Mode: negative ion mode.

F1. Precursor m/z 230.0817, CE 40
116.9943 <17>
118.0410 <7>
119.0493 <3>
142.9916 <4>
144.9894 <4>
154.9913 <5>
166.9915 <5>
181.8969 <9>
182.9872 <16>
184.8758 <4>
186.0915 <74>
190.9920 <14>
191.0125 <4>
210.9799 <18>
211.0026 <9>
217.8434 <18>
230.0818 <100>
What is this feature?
C13H12NO3-; most likely C13H13NO3 as [M-H]-. No structure assigned. Eluted at 349 s.

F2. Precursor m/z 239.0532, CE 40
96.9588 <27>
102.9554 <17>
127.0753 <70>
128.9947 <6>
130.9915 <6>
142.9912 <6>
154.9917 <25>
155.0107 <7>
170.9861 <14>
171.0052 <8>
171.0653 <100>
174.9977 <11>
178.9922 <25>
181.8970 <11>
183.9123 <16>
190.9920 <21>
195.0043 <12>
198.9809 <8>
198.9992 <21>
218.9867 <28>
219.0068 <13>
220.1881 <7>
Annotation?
Composition C9H12NaO6-; not identified further. This ion alone may not settle the call. The spectrum may be mixed. Eluted at 349 s.

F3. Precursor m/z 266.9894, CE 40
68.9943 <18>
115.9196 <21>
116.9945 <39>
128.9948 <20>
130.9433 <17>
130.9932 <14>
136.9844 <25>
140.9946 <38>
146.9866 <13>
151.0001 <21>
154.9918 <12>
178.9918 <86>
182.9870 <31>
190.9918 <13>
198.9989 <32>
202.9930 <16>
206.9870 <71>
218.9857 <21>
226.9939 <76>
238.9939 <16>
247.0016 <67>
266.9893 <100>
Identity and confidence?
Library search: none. No formula scored well. The spectrum may be mixed. Eluted at 349 s.

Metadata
Species: Edwardsiella tarda
Acquired on: Agilent 6470A
Treatment: exogenous L-arginine
Material: Bacterial cells
Time: 5 h
Strain: ATCC 15947
Medium: M9 minimal medium
Run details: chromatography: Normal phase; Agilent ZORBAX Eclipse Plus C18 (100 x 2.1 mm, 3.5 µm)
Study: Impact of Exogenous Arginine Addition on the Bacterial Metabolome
